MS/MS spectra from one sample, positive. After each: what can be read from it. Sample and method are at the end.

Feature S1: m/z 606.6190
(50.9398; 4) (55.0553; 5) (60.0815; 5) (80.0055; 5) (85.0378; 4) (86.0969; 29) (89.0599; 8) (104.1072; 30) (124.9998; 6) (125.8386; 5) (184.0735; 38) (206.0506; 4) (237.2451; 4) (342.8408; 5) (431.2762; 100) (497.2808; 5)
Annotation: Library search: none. No formula scored well. Low-mass fragments fit 104.1072 C5H14NO+, 89.0599 C4H9O2+, 86.0969 C5H12N+, 60.0815 C3H10N+, 55.0553 C4H7+. Possible markers: 104.1072 (choline). Retention time: 306 s.

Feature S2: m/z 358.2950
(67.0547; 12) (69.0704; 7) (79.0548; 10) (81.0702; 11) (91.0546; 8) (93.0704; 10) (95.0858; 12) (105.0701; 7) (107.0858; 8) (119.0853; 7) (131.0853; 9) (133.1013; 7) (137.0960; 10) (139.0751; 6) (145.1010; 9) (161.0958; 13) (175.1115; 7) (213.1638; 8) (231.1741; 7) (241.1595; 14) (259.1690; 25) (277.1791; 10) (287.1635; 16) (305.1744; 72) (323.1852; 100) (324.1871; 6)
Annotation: Best ion formula, uncertain: C20H40NO4+. This scan alone may not settle the call. Much of the strong signal is not assigned to this ion. Retention time: 307 s.

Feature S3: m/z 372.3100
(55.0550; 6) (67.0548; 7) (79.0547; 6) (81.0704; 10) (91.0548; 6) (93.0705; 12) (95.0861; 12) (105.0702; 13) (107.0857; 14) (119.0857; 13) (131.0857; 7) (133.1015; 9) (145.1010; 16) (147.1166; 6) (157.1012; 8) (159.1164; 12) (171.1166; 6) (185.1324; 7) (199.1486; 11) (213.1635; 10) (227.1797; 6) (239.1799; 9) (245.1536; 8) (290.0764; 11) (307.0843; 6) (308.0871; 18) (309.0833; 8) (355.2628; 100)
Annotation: The ion is C21H42NO4+. This scan alone may not settle the call. Much of the strong signal is not assigned to this ion. Retention time: 305 s.

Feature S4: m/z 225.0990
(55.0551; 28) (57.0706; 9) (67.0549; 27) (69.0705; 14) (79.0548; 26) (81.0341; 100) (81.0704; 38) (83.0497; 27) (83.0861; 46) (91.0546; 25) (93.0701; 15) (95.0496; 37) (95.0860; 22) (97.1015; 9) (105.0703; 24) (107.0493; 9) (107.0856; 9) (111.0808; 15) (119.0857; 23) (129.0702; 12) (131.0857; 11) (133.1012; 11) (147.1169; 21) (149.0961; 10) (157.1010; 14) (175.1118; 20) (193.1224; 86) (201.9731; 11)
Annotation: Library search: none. No formula scored well. Low-mass fragments fit 131.0857 C10H11+, 129.0702 C10H9+, 119.0857 C9H11+, 107.0856 C8H11+, 105.0703 C8H9+, 95.0860 C7H11+, 93.0701 C7H9+, 91.0546 C7H7+, 83.0861 C6H11+, 81.0704 C6H9+, 79.0548 C6H7+, 69.0705 C5H9+, 67.0549 C5H7+, 57.0706 C4H9+, 55.0551 C4H7+. Possible markers: 91.0546 (benzyl or tropylium). Retention time: 301 s.

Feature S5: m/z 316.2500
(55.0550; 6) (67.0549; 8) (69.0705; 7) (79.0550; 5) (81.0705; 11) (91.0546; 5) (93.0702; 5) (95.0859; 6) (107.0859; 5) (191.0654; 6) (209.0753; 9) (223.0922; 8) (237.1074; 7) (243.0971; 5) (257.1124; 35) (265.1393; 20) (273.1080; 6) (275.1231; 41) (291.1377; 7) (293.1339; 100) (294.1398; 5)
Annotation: The ion is C17H34NO4+. This scan alone may not settle the call. Much of the strong signal is not assigned to this ion. Retention time: 305 s.

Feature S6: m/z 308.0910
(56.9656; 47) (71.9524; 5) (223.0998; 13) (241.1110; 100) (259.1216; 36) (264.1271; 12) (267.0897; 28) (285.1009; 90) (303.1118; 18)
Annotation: Reads as metal adduct ion. (p = 0.63). Retention time: 292 s.

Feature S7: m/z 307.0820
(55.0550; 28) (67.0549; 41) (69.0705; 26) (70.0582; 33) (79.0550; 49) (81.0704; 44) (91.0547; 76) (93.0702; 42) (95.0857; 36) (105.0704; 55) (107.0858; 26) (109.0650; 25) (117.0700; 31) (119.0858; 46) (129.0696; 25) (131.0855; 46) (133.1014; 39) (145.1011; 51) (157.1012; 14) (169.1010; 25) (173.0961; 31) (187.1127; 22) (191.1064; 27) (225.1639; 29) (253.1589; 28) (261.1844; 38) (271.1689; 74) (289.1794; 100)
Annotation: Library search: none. No formula scored well. Low-mass fragments fit 133.1014 C10H13+, 119.0858 C9H11+, 117.0700 C9H9+, 107.0858 C8H11+, 105.0704 C8H9+, 95.0857 C7H11+, 93.0702 C7H9+, 91.0547 C7H7+, 81.0704 C6H9+, 79.0550 C6H7+, 69.0705 C5H9+, 67.0549 C5H7+, 55.0550 C4H7+. Possible markers: 91.0547 (benzyl or tropylium). Retention time: 280 s.

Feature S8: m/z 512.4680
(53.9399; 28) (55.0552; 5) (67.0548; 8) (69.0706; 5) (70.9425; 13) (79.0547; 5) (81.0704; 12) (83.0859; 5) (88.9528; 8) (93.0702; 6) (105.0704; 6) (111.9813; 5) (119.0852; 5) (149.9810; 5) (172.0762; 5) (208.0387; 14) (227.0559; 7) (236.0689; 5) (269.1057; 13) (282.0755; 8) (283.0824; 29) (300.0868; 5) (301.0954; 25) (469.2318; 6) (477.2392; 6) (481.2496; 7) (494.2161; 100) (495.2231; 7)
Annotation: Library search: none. No formula scored well. Low-mass fragments fit 105.0704 C8H9+, 93.0702 C7H9+, 81.0704 C6H9+, 79.0547 C6H7+, 69.0706 C5H9+, 67.0548 C5H7+, 55.0552 C4H7+. Retention time: 305 s.

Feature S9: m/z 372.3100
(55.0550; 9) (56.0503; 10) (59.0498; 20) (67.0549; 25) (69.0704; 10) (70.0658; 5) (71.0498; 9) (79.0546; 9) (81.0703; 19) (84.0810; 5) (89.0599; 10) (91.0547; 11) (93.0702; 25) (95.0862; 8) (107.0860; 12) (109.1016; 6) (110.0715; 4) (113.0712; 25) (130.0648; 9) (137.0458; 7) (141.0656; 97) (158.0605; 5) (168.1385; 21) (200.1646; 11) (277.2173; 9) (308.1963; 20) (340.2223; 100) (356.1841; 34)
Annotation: Best ion formula, uncertain: C21H42NO4+. This scan alone may not settle the call. Retention time: 273 s.

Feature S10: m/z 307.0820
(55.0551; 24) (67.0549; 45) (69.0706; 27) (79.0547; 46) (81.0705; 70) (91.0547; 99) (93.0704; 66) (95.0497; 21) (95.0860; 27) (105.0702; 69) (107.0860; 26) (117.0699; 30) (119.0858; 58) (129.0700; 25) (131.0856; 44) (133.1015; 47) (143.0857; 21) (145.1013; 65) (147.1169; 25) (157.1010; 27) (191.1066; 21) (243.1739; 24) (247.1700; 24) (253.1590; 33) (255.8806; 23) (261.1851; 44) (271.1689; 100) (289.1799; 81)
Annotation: Best ion formula, uncertain: C15H15O7+. The call may need more than this one scan. (p = 0.58). Retention time: 329 s.
Fragment ions: m/z 55.0551 C4H7+ | m/z 67.0549 C5H7+ | m/z 69.0706 C5H9+ | m/z 79.0547 C6H7+ | m/z 81.0705 C6H9+ | m/z 91.0547 C7H7+ | m/z 93.0704 C7H9+ | m/z 95.0497 C6H7O+ | m/z 95.0860 C7H11+ | m/z 105.0702 C8H9+ | m/z 107.0860 C8H11+ (loss of C7H4O7) | m/z 117.0699 C9H9+ (loss of C6H6O7) | m/z 119.0858 C9H11+ (loss of C6H4O7) | m/z 129.0700 C10H9+ (loss of C5H6O7) | m/z 131.0856 C10H11+ (loss of C5H4O7) | m/z 143.0857 C11H11+ (loss of C4H4O7) | m/z 145.1013 C11H13+ (loss of C4H2O7) | m/z 157.1010 C12H13+ (loss of C3H2O7) | m/z 191.1066 C12H15O2+ (loss of C3O5)

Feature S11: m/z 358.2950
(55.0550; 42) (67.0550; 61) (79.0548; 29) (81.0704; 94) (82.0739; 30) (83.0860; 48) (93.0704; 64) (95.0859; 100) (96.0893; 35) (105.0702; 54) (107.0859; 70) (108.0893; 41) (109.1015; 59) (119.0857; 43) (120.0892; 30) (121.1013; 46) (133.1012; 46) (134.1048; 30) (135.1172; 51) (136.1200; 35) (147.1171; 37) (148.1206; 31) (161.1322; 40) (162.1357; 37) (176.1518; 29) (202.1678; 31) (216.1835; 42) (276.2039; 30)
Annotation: Best ion formula, uncertain: C20H40NO4+. This scan alone may not settle the call. (p = 0.74). Retention time: 330 s.
Fragment ions: m/z 55.0550 C4H7+ | m/z 67.0550 C5H7+ | m/z 79.0548 C6H7+ | m/z 81.0704 C6H9+ | m/z 83.0860 C6H11+ | m/z 93.0704 C7H9+ | m/z 95.0859 C7H11+ | m/z 105.0702 C8H9+ | m/z 107.0859 C8H11+ | m/z 109.1015 C8H13+ | m/z 119.0857 C9H11+ | m/z 121.1013 C9H13+ | m/z 133.1012 C10H13+ | m/z 135.1172 C10H15+ | m/z 147.1171 C11H15+ | m/z 161.1322 C12H17+ (loss of C8H23NO4)

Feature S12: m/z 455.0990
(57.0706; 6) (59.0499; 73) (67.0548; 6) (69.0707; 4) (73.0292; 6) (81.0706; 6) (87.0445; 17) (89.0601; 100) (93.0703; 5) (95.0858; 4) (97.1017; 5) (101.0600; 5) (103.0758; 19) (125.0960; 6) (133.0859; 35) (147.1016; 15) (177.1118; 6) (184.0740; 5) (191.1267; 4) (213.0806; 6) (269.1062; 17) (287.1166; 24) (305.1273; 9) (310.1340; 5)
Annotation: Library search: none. No formula scored well. Low-mass fragments fit 93.0703 C7H9+, 89.0601 C4H9O2+, 87.0445 C4H7O2+, 81.0706 C6H9+, 73.0292 C3H5O2+, 67.0548 C5H7+, 59.0499 C3H7O+, 57.0706 C4H9+. Possible markers: 89.0601 (polyethylene glycol unit). Retention time: 307 s.

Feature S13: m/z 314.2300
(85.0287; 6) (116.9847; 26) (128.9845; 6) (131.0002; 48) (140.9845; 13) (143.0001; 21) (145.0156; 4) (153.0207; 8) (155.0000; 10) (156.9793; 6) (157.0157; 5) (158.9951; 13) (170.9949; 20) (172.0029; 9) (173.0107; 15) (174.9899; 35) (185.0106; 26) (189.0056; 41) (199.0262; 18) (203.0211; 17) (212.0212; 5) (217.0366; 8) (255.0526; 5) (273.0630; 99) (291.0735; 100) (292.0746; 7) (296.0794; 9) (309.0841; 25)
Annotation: Best ion formula, uncertain: C17H32NO4+. This scan alone may not settle the call. Much of the strong signal is not assigned to this ion. Retention time: 282 s.

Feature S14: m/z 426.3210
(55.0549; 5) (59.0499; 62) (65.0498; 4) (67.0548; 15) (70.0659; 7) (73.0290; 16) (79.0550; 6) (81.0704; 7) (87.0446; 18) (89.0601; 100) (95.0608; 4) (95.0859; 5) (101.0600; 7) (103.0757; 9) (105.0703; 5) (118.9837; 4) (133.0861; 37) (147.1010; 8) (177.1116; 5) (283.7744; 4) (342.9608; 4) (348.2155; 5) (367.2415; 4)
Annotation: Best ion formula, uncertain: C24H44NO5+. (p = 0.70). Retention time: 293 s.
Fragment ions: m/z 55.0549 C4H7+ | m/z 59.0499 C3H7O+ | m/z 67.0548 C5H7+ | m/z 70.0659 C4H8N+ | m/z 73.0290 C3H5O2+ | m/z 79.0550 C6H7+ | m/z 81.0704 C6H9+ | m/z 87.0446 C4H7O2+ | m/z 95.0859 C7H11+ | m/z 101.0600 C5H9O2+ | m/z 103.0757 C5H11O2+ | m/z 105.0703 C8H9+ | m/z 147.1010 C7H15O3+

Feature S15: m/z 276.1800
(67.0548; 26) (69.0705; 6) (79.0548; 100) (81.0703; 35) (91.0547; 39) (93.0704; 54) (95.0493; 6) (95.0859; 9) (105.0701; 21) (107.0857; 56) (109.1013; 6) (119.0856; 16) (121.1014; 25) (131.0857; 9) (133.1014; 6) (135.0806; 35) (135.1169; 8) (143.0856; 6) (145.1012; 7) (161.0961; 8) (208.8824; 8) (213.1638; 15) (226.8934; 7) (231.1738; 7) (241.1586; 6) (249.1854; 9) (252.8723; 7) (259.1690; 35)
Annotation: Best ion formula, uncertain: C13H26NO5+. (p = 0.59). Retention time: 324 s.
Fragment ions: m/z 67.0548 C5H7+ | m/z 69.0705 C5H9+ | m/z 79.0548 C6H7+ (loss of C7H19NO5) | m/z 81.0703 C6H9+ (loss of C7H17NO5) | m/z 91.0547 C7H7+ (loss of C6H19NO5) | m/z 93.0704 C7H9+ (loss of C6H17NO5) | m/z 95.0493 C6H7O+ (loss of C7H19NO4) | m/z 95.0859 C7H11+ (loss of C6H15NO5) | m/z 105.0701 C8H9+ (loss of C5H17NO5) | m/z 107.0857 C8H11+ (loss of C5H15NO5) | m/z 109.1013 C8H13+ (loss of C5H13NO5) | m/z 119.0856 C9H11+ (loss of C4H15NO5) | m/z 121.1014 C9H13+ (loss of C4H13NO5) | m/z 131.0857 C10H11+ (loss of C3H15NO5) | m/z 133.1014 C10H13+ (loss of C3H13NO5) | m/z 135.0806 C9H11O+ (loss of C4H15NO4) | m/z 135.1169 C10H15+ (loss of C3H11NO5) | m/z 143.0856 C11H11+ (loss of C2H15NO5) | m/z 145.1012 C11H13+ (loss of C2H13NO5) | m/z 161.0961 C11H13O+ (loss of C2H13NO4)

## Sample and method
Organism or sample type: Papio
Instrument: Q Exactive
Preparation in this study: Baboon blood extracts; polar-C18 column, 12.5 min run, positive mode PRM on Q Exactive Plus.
Material: blood
Method: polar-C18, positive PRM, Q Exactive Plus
Project: Massive UTEP BB Pos PRM 04192019
